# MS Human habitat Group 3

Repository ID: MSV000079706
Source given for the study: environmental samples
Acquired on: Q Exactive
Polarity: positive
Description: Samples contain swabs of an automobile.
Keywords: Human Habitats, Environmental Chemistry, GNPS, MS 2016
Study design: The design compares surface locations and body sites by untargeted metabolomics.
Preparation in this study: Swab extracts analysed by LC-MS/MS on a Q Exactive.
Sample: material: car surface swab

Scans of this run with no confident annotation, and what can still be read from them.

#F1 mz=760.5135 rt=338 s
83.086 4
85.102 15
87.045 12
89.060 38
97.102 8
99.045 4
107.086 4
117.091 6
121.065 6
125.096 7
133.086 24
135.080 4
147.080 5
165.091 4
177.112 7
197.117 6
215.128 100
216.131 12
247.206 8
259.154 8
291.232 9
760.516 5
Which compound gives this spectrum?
Fragments with one fitting formula: 133.086 C6H13O3+, 121.065 C8H9O+, 117.091 C6H13O2+, 97.102 C7H13+, 89.060 C4H9O2+, 87.045 C4H7O2+, 85.102 C6H13+. Possible markers: 133.086 (polyethylene glycol unit), 89.060 (polyethylene glycol unit). Formula: undetermined. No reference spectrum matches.

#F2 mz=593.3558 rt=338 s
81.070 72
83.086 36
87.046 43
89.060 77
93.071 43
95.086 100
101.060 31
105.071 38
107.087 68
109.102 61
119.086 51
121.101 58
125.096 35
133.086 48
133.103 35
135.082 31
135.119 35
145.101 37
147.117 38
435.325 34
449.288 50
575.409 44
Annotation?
Fragments with one fitting formula: 147.117 C11H15+, 145.101 C11H13+, 133.086 C6H13O3+, 119.086 C9H11+, 109.102 C8H13+, 101.060 C5H9O2+, 95.086 C7H11+, 89.060 C4H9O2+, 83.086 C6H11+, 81.070 C6H9+. Possible markers: 133.086 (polyethylene glycol unit), 89.060 (polyethylene glycol unit). Formula: undetermined. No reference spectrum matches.

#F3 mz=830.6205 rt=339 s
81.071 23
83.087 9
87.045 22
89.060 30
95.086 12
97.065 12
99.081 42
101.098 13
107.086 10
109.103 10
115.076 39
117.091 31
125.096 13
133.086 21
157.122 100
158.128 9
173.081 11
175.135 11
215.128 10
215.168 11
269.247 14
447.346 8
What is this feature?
Ion formula probably C42H88NO14+. Another ion of the same compound would help confirm this.
Peak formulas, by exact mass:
447.346 C28H47O4+
269.247 C17H33O2+
215.168 C15H21N+•
215.128 C11H19O4+
175.135 C12H17N+•
173.081 C8H13O4+
157.122 C9H17O2+
133.086 C6H13O3+
117.091 C6H13O2+
115.076 C6H11O2+
107.086 C8H11+
99.081 C6H11O+
97.065 C6H9O+
95.086 C7H11+
89.060 C4H9O2+
87.045 C4H7O2+
81.071 C6H9+

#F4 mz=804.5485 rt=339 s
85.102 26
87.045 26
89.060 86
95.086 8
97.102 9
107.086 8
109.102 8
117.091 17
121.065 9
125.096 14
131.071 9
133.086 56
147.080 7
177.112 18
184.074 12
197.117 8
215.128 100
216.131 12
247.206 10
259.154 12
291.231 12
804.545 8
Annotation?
Ion formula probably C42H78NO13+.
Peak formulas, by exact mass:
804.545 precursor
291.231 C19H31O2+
259.154 C13H23O5+
247.206 C17H27O+
215.128 C11H19O4+
197.117 C11H17O3+
184.074 C9H12O4+•
177.112 C8H17O4+
147.080 C10H11O+
133.086 C6H13O3+
131.071 C6H11O3+
121.065 C8H9O+
117.091 C6H13O2+
109.102 C8H13+
107.086 C8H11+
97.102 C7H13+
95.086 C7H11+
89.060 C4H9O2+
87.045 C4H7O2+
85.102 C6H13+
Ranked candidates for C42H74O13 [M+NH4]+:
CCCCCCCCCc1ccc(OCCOCCOCCOCCOCCOCCOCCOCCOCCOC(=O)CCCCCCCC(=O)O)cc1 (in silico), p=12%
other, p=88%

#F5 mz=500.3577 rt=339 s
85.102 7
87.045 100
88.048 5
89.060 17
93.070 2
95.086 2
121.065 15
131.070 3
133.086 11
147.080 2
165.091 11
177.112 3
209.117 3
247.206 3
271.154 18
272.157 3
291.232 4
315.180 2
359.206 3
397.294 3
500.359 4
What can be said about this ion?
Ion C27H50NO7+, likely [M+NH4]+ of C27H46O7; structure open.
Peak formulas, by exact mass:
500.359 precursor
291.232 C19H31O2+
271.154 C14H23O5+
165.091 C10H13O2+
121.065 C8H9O+
87.045 C4H7O2+
85.102 C6H13+
Ranked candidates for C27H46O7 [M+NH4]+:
CCCCCCCCCc1ccc(OCCOCCOCCOCCOCCOC(C)=O)cc1, p=23%
other, p=77%

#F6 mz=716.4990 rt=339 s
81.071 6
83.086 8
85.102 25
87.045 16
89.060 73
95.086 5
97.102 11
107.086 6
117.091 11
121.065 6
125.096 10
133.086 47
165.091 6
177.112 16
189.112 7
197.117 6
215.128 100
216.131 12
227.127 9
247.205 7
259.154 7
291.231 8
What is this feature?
Fragments with one fitting formula: 133.086 C6H13O3+, 121.065 C8H9O+, 117.091 C6H13O2+, 107.086 C8H11+, 97.102 C7H13+, 95.086 C7H11+, 89.060 C4H9O2+, 87.045 C4H7O2+, 85.102 C6H13+, 83.086 C6H11+, 81.071 C6H9+. Possible markers: 133.086 (polyethylene glycol unit), 89.060 (polyethylene glycol unit). Formula: undetermined. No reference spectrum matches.

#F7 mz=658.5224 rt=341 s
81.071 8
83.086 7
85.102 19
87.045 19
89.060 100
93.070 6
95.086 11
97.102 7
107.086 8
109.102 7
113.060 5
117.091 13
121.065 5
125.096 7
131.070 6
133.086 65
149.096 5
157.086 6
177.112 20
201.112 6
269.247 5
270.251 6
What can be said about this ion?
Ion formula probably C37H72NO8+. The call may need more than this one scan.
Peak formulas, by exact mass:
269.247 C17H33O2+
201.112 C10H17O4+
157.086 C8H13O3+
131.070 C6H11O3+
121.065 C8H9O+
117.091 C6H13O2+
113.060 C6H9O2+
109.102 C8H13+
107.086 C8H11+
97.102 C7H13+
95.086 C7H11+
93.070 C7H9+
87.045 C4H7O2+
85.102 C6H13+
83.086 C6H11+
81.071 C6H9+
Ranked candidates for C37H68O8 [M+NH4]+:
CCCCC(CC)C(=O)OCC(COC(=O)C(CC)CCCC)(COC(=O)C(CC)CCCC)COC(=O)C(CC)CCCC, p=27%
CCCC(CCC)C(=O)OCC(COC(=O)C(CCC)CCC)(COC(=O)C(CCC)CCC)COC(=O)C(CCC)CCC, p=8%
CC(C)C(C(=O)OCC(COC(=O)C(C(C)C)C(C)C)(COC(=O)C(C(C)C)C(C)C)COC(=O)C(C(C)C)C(C)C)C(C)C, p=3%
[3-octanoyloxy-2,2-bis(octanoyloxymethyl)propyl] octanoate, CCCCCCCC(=O)OCC(COC(=O)CCCCCCC)(COC(=O)CCCCCCC)COC(=O)CCCCCCC, p=3%
other, p=59%

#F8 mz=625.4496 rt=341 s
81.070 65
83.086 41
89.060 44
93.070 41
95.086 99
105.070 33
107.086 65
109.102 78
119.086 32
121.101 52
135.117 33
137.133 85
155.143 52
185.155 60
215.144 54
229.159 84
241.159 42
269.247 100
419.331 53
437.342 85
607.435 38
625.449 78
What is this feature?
Fragments with one fitting formula: 155.143 C10H19O+, 137.133 C10H17+, 135.117 C10H15+, 119.086 C9H11+, 109.102 C8H13+, 107.086 C8H11+, 105.070 C8H9+, 95.086 C7H11+, 93.070 C7H9+, 89.060 C4H9O2+, 83.086 C6H11+, 81.070 C6H9+. Possible markers: 89.060 (polyethylene glycol unit). Formula: undetermined. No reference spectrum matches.

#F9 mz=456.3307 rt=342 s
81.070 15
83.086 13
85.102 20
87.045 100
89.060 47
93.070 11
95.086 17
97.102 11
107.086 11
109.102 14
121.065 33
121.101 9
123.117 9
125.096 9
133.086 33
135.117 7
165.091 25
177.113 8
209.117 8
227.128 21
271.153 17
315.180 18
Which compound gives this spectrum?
Candidate ion formulas, none certain: C25H46NO6+, score 0.77. Under C25H46NO6+: fragments: 315.180 C16H27O6+, 271.153 C14H23O5+, 227.128 C12H19O4+, 209.117 C12H17O3+, 165.091 C10H13O2+, 135.117 C10H15+, 123.117 C9H15+, 121.065 C8H9O+, 109.102 C8H13+, 107.086 C8H11+, 97.102 C7H13+, 95.086 C7H11+, 93.070 C7H9+, 87.045 C4H7O2+, 85.102 C6H13+, 83.086 C6H11+, 81.070 C6H9+. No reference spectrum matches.

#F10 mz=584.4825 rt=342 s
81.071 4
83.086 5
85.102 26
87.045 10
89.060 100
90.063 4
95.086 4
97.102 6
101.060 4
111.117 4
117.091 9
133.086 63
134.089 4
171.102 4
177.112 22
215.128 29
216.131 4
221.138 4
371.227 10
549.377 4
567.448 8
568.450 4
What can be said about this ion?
Fragments with one fitting formula: 133.086 C6H13O3+, 117.091 C6H13O2+, 97.102 C7H13+, 89.060 C4H9O2+, 87.045 C4H7O2+, 85.102 C6H13+. Possible markers: 133.086 (polyethylene glycol unit), 89.060 (polyethylene glycol unit). Formula: undetermined. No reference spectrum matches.

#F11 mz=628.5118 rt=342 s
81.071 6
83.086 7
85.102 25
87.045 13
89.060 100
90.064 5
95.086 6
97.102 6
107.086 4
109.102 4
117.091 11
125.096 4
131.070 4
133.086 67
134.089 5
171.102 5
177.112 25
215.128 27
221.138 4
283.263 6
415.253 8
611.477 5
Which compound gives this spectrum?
Fragments with one fitting formula: 133.086 C6H13O3+, 117.091 C6H13O2+, 97.102 C7H13+, 95.086 C7H11+, 89.060 C4H9O2+, 87.045 C4H7O2+, 85.102 C6H13+, 83.086 C6H11+, 81.071 C6H9+. Possible markers: 133.086 (polyethylene glycol unit), 89.060 (polyethylene glycol unit). Formula: undetermined. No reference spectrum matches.

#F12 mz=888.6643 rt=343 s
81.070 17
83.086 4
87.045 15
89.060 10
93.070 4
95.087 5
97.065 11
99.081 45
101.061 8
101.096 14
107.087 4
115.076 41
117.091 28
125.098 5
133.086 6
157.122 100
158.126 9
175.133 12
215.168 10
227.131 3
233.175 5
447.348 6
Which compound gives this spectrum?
Fragments with one fitting formula: 157.122 C9H17O2+, 133.086 C6H13O3+, 117.091 C6H13O2+, 115.076 C6H11O2+, 101.096 C6H13O+, 99.081 C6H11O+, 97.065 C6H9O+, 89.060 C4H9O2+, 87.045 C4H7O2+, 81.070 C6H9+. Formula: undetermined. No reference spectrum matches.

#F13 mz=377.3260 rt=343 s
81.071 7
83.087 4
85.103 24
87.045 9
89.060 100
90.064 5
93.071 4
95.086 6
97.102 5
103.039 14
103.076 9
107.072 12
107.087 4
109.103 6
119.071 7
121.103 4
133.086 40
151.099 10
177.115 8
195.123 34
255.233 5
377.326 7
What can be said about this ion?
[M+H]+ of C21H44O5; a weak lead is 2-[2-[2-(2-tridecoxyethoxy)ethoxy]ethoxy]ethanol, CCCCCCCCCCCCCOCCOCCOCCOCCO or something close to it. Class: Organooxygen compounds.
Peak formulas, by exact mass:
377.326 precursor
195.123 C8H19O5+
119.071 C5H11O3+
103.076 C5H11O2+
103.039 C4H7O3+
97.102 C7H13+
95.086 C7H11+
87.045 C4H7O2+
Ranked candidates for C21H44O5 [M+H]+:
2-[2-[2-(2-tridecoxyethoxy)ethoxy]ethoxy]ethanol, CCCCCCCCCCCCCOCCOCCOCCOCCO, p=60%
other, p=40%

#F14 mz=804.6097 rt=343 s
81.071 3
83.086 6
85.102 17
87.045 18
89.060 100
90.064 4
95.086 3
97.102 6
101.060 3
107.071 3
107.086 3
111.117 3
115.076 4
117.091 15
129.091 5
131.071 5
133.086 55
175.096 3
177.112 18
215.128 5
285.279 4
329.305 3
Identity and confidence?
Fragments with one fitting formula: 133.086 C6H13O3+, 131.071 C6H11O3+, 117.091 C6H13O2+, 97.102 C7H13+, 89.060 C4H9O2+, 87.045 C4H7O2+, 85.102 C6H13+, 83.086 C6H11+. Possible markers: 133.086 (polyethylene glycol unit), 89.060 (polyethylene glycol unit). Formula: undetermined. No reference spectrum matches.

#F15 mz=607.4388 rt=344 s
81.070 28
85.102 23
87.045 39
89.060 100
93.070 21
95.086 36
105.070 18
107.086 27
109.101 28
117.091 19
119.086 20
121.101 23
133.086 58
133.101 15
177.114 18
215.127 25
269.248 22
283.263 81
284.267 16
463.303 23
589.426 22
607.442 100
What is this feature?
Fragments with one fitting formula: 133.101 C10H13+, 133.086 C6H13O3+, 119.086 C9H11+, 117.091 C6H13O2+, 109.101 C8H13+, 107.086 C8H11+, 105.070 C8H9+, 95.086 C7H11+, 93.070 C7H9+, 89.060 C4H9O2+, 87.045 C4H7O2+, 85.102 C6H13+, 81.070 C6H9+. Possible markers: 133.086 (polyethylene glycol unit), 89.060 (polyethylene glycol unit). Formula: undetermined. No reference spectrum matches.
